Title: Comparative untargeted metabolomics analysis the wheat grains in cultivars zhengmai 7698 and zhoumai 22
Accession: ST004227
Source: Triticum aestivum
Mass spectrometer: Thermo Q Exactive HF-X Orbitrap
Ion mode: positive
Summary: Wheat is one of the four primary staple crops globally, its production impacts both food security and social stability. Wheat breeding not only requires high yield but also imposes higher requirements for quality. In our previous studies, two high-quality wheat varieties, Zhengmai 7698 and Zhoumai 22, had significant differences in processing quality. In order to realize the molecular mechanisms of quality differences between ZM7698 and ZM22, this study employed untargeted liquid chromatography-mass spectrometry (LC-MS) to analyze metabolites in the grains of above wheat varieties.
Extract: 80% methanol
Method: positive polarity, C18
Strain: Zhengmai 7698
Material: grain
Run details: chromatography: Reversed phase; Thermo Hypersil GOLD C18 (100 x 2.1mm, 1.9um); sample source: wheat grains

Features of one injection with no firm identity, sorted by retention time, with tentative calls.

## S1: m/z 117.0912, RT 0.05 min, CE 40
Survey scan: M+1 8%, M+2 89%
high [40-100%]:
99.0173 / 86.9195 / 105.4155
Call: Tentative composition C6H13O2+. A better scan would help confirm this. Some main peaks are unassigned, so the spectrum may be mixed.

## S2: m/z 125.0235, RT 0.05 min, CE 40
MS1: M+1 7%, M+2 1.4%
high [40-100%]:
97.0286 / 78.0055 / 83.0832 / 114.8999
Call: Tentative composition C6H5O3+. Possibly formed in the source. Some main peaks are unassigned, so the spectrum may be mixed.

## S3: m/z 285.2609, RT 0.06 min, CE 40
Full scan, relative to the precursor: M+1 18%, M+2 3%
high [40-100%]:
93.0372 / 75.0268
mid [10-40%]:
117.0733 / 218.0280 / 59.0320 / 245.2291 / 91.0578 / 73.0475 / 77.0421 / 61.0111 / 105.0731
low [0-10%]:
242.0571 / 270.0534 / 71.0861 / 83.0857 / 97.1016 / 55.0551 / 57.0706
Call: Fragments with one fitting formula: 97.1016 C7H13+, 83.0857 C6H11+, 71.0861 C5H11+, 55.0551 C4H7+. Formula: undetermined. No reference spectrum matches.

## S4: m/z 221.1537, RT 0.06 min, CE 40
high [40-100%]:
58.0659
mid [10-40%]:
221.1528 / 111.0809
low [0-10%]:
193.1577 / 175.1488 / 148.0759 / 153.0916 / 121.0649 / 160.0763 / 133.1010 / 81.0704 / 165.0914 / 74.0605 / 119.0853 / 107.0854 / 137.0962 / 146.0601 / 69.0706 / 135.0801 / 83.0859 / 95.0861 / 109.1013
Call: Tentative composition C14H21O2+. The spectrum may be mixed.

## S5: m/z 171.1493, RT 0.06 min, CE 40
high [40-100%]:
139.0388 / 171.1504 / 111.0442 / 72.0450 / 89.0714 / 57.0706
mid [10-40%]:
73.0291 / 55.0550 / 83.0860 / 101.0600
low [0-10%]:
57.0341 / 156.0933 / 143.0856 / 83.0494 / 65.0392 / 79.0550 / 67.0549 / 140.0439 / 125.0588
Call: Tentative composition C9H19N2O+. The spectrum may be mixed.

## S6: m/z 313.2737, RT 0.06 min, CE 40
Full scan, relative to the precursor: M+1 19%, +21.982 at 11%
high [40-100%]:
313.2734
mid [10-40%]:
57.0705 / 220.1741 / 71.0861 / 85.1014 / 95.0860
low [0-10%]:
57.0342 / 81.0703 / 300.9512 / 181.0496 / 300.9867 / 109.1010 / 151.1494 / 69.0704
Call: Likely the lipid MG 16:0 (C19H38O4, [M+H-H2O]+). Estimated probability 0.85.
Assigned peaks: 57.0342: C3H5O+; 57.0705: C4H9+; 69.0704: C5H9+; 71.0861: C5H11+; 81.0703: C6H9+; 85.1014: C6H13+; 95.0860: C7H11+; 109.1010: C8H13+; 151.1494: C11H19+ (C8H18O3 lost); 313.2734: C19H37O3+ precursor

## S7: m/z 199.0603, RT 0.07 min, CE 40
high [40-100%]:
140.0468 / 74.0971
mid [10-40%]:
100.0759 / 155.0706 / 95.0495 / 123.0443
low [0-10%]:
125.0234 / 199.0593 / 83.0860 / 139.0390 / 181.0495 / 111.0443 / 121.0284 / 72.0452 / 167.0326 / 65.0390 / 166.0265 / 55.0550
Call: [M+H]+ of C9H10O5, probably Syringic acid, COc1cc(C(=O)O)cc(OC)c1O. Likely class: Benzene and substituted derivatives. Estimated probability 0.76. The spectrum may be mixed.
Assigned peaks: 83.0860: C6H11+ (C3O5 lost); 95.0495: C6H7O+ (C3H4O4 lost); 111.0443: C6H7O2+ (C3H4O3 lost); 121.0284: C7H5O2+ (C2H6O3 lost); 123.0443: C7H7O2+ (C2H4O3 lost); 125.0234: C6H5O3+ (C3H6O2 lost); 139.0390: C7H7O3+ (C2H4O2 lost); 140.0468: C7H8O3+•; 155.0706: C8H11O3+ (CO2 lost); 181.0495: C9H9O4+ (H2O lost); 199.0593: C9H11O5+ precursor
Possible structures for C9H10O5 [M+H]+ (probability): 0.76 Syringic acid, COc1cc(C(=O)O)cc(OC)c1O; 0.05 3-Hydroxy-4,5-dimethoxybenzoic acid, COc1cc(C(=O)O)cc(O)c1OC; 0.19 other

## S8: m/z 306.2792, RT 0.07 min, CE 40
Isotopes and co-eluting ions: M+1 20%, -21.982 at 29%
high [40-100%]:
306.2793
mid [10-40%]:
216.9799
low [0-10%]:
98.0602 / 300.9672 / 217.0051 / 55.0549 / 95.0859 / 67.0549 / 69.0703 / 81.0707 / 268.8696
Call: The ion is C20H36NO+.

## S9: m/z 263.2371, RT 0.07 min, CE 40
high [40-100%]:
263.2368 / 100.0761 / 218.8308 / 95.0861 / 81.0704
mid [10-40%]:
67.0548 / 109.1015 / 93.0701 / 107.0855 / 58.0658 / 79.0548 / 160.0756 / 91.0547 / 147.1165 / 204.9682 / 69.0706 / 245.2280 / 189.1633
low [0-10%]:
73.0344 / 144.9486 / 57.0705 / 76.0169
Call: The ion is C18H31O+. Estimated probability 0.98. The spectrum may be mixed.
Assigned peaks: 57.0705: C4H9+; 67.0548: C5H7+ (C13H24O lost); 69.0706: C5H9+ (C13H22O lost); 79.0548: C6H7+ (C12H24O lost); 81.0704: C6H9+ (C12H22O lost); 91.0547: C7H7+ (C11H24O lost); 93.0701: C7H9+ (C11H22O lost); 95.0861: C7H11+ (C11H20O lost); 107.0855: C8H11+ (C10H20O lost); 109.1015: C8H13+ (C10H18O lost); 147.1165: C11H15+ (C7H16O lost); 189.1633: C14H21+ (C4H10O lost); 245.2280: C18H29+ (H2O lost); 263.2368: C18H31O+ precursor

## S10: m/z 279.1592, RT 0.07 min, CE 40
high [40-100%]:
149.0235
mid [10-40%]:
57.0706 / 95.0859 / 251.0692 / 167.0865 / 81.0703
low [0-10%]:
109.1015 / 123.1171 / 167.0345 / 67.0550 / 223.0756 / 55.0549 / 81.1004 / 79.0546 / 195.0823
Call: Ion C16H23O4+, likely [M+H]+ of C16H22O4; structure open. Likely class: Benzene and substituted derivatives. Estimated probability 0.94. The spectrum may be mixed.
Assigned peaks: 55.0549: C4H7+; 57.0706: C4H9+; 67.0550: C5H7+; 79.0546: C6H7+; 81.0703: C6H9+ (C10H14O4 lost); 95.0859: C7H11+ (C9H12O4 lost); 109.1015: C8H13+ (C8H10O4 lost); 123.1171: C9H15+ (C7H8O4 lost); 149.0235: C8H5O3+ (C8H18O lost); 167.0345: C8H7O4+ (C8H16 lost); 167.0865: C13H11+ (C3H12O4 lost)
Possible structures for C16H22O4 [M+H]+ (probability): 0.30 Dibutyl phthalate, CCCCOC(=O)c1ccccc1C(=O)OCCCC; 0.08 Diisobutyl phthalate, CC(C)COC(=O)c1ccccc1C(=O)OCC(C)C; 0.62 other

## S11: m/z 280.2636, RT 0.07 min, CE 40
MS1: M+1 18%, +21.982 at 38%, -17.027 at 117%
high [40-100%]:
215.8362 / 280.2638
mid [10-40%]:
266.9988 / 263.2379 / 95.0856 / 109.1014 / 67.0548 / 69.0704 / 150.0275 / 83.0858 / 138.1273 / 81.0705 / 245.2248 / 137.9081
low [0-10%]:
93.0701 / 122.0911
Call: Tentative composition C18H34NO+.

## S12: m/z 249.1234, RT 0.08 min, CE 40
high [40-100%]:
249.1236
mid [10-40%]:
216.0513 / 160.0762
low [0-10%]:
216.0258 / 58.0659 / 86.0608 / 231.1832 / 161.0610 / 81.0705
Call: The ion is C13H17N2O3+. A better scan would help confirm this. The spectrum may be mixed.

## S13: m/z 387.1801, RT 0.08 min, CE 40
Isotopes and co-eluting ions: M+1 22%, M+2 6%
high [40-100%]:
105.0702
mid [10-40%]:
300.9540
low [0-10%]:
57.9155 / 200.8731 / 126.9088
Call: Tentative composition C22H27O6+. A better scan would help confirm this. Estimated probability 0.72.
Assigned peaks: 105.0702: C8H9+
Possible structures for C22H26O6 [M+H]+ (probability): 0.29 Cc1ccc(C2OC3COC(c4ccc(C)cc4)OC3C(C(O)CO)O2)cc1; 0.71 other

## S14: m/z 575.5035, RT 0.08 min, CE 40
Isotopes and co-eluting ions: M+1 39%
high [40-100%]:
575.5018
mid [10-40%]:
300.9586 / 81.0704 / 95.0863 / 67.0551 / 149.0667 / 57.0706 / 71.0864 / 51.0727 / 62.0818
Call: Tentative composition C37H67O4+. A better scan would help confirm this. Estimated probability 0.72.
Assigned peaks: 57.0706: C4H9+; 67.0551: C5H7+; 71.0864: C5H11+; 81.0704: C6H9+; 95.0863: C7H11+; 575.5018: C37H67O4+ precursor

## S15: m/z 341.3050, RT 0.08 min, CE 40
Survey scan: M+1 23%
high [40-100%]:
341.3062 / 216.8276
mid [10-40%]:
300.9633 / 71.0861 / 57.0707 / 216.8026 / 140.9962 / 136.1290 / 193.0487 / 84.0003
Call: Tentative composition C21H41O3+. Some main peaks are unassigned, so the spectrum may be mixed.

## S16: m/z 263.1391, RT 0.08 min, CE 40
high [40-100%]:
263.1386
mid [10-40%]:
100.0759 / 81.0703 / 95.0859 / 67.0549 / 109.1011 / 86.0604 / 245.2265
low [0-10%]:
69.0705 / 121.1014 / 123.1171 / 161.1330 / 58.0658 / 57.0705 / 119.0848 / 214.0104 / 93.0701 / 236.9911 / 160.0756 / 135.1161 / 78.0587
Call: Ion C14H19N2O3+, likely [M+H]+ of C14H18N2O3; structure open. A better scan would help confirm this. Estimated probability 0.72. The spectrum may be mixed.
Assigned peaks: 57.0705: C4H9+; 58.0658: C3H8N+; 67.0549: C5H7+ (C9H12N2O3 lost); 69.0705: C5H9+ (C9H10N2O3 lost); 81.0703: C6H9+ (C8H10N2O3 lost); 86.0604: C4H8NO+ (C10H11NO2 lost); 93.0701: C7H9+ (C7H10N2O3 lost); 95.0859: C7H11+ (C7H8N2O3 lost); 100.0759: C5H10NO+ (C9H9NO2 lost); 109.1011: C8H13+ (C6H6N2O3 lost); 121.1014: C9H13+ (C5H6N2O3 lost); 123.1171: C9H15+ (C5H4N2O3 lost); 160.0756: C10H10NO+ (C4H9NO2 lost); 161.1330: C12H17+ (C2H2N2O3 lost); 263.1386: C14H19N2O3+ precursor

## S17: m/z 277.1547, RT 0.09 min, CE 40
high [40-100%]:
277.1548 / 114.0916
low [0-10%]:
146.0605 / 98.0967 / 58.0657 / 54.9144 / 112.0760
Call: Tentative composition C15H21N2O3+. A better scan would help confirm this. Estimated probability 0.83. The spectrum may be mixed.
Assigned peaks: 58.0657: C3H8N+; 98.0967: C6H12N+ (C9H9NO3 lost); 112.0760: C6H10NO+ (C9H11NO2 lost); 114.0916: C6H12NO+ (C9H9NO2 lost); 146.0605: C9H8NO+ (C6H13NO2 lost); 277.1548: C15H21N2O3+ precursor

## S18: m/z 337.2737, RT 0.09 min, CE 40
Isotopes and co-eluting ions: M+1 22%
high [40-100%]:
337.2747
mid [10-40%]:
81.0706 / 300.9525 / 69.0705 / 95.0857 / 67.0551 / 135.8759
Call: The ion is C21H37O3+. Estimated probability 1.00.
Assigned peaks: 67.0551: C5H7+; 69.0705: C5H9+; 81.0706: C6H9+; 95.0857: C7H11+; 337.2747: C21H37O3+ precursor

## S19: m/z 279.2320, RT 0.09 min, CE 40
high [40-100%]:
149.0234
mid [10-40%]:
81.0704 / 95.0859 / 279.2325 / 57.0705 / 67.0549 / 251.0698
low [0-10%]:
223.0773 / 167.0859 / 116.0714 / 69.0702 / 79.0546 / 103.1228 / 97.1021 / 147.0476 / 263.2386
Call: The ion is C18H31O2+. Some main peaks are unassigned, so the spectrum may be mixed. The spectrum may be mixed.

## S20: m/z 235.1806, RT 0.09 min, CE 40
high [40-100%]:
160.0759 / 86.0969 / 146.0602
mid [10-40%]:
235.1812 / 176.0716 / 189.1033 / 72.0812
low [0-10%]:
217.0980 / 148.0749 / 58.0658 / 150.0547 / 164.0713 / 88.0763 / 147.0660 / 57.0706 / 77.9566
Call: Tentative composition C14H23N2O+. The spectrum may be mixed.

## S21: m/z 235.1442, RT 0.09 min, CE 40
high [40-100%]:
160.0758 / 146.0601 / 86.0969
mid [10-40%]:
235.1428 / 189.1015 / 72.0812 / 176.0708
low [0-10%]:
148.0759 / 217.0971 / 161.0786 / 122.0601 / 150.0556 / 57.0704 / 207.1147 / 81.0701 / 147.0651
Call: Tentatively CC(O)CNCCc1c[nH]c2ccc(O)cc12 (C13H18N2O2, [M+H]+). Estimated probability 0.53. The spectrum may be mixed.
Assigned peaks: 57.0704: C4H9+ (C9H10N2O2 lost); 72.0812: C4H10N+ (C9H9NO2 lost); 81.0701: C6H9+ (C7H10N2O2 lost); 86.0969: C5H12N+ (C8H7NO2 lost); 122.0601: C7H8NO+ (C6H11NO lost); 146.0601: C9H8NO+ (C4H11NO lost); 148.0759: C9H10NO+ (C4H9NO lost); 150.0556: C8H8NO2+ (C5H11N lost); 160.0758: C10H10NO+ (C3H9NO lost); 176.0708: C10H10NO2+ (C3H9N lost); 235.1428: C13H19N2O2+ precursor
Possible structures for C13H18N2O2 [M+H]+ (probability): 0.53 CC(O)CNCCc1c[nH]c2ccc(O)cc12; 0.04 CC(CO)NCCc1c[nH]c2ccc(O)cc12; 0.43 other

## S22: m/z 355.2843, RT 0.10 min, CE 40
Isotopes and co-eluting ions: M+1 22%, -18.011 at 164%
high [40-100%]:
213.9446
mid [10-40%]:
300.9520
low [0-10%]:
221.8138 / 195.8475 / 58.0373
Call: Tentative composition C21H39O4+. Some main peaks are unassigned, so the spectrum may be mixed.
